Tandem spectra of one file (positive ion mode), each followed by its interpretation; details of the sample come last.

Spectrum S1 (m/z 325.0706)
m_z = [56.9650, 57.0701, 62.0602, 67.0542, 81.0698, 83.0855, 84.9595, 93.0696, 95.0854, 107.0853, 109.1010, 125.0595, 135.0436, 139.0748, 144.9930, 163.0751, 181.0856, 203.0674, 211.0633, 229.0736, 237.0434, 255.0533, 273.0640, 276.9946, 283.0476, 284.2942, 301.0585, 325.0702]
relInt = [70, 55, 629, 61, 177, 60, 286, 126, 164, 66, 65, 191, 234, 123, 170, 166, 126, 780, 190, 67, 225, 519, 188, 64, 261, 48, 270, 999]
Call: Low-mass fragments fit 125.0595 C7H9O2+, 109.1010 C8H13+, 107.0853 C8H11+, 95.0854 C7H11+, 93.0696 C7H9+, 83.0855 C6H11+, 81.0698 C6H9+, 67.0542 C5H7+, 62.0602 C2H8NO+, 57.0701 C4H9+. Retention 149 s.

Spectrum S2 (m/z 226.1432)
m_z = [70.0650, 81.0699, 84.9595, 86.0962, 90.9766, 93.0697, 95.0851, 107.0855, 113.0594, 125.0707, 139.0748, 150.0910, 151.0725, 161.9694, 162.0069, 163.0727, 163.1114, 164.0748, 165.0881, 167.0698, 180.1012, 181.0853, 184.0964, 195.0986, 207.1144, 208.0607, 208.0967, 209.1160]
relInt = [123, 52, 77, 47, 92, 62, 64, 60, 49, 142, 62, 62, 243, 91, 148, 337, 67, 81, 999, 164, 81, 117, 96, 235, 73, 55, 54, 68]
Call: Tentative composition C12H20NO3+. Much of the strong signal is not assigned to this ion. Retention 149 s.

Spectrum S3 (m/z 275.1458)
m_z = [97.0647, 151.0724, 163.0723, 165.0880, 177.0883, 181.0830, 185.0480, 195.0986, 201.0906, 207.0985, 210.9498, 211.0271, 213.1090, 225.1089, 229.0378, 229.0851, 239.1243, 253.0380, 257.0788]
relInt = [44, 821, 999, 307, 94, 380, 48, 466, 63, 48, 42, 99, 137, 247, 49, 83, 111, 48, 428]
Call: Tentative composition C9H19N6O4+. (p = 0.61). Retention 149 s.
Structure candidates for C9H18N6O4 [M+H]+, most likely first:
  COCN(CO)c1nc(N)nc(N(CO)COC)n1 (in silico): 9%
  COCN(COC)c1nc(N)nc(N(CO)CO)n1: 7%
  COCNc1nc(NCOC)nc(N(CO)CO)n1: 4%
  not listed: 80%
Peak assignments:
  239.1243 = C9H15N6O2+ (loss of 2 H2O)
  225.1089 = C8H13N6O2+ (loss of CH6O2)
  213.1090 = C7H13N6O2+ (loss of C2H6O2)
  207.0985 = C8H11N6O+ (loss of CH8O3)
  195.0986 = C7H11N6O+ (loss of C2H8O3)
  181.0830 = C6H9N6O+ (loss of C3H10O3)
  177.0883 = C7H9N6+ (loss of C2H10O4)
  165.0880 = C6H9N6+
  163.0723 = C6H7N6+

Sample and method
Species: Alternaria
MS platform: Q Exactive
Study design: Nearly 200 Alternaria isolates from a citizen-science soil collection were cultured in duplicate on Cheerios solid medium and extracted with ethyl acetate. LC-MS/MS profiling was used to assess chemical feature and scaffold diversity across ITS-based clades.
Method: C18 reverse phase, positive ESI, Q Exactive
Time: 3 weeks
Extract: ethyl acetate
Material: fungal culture extract
Data set: Chemical and Genetic Fungal Diversity
Repository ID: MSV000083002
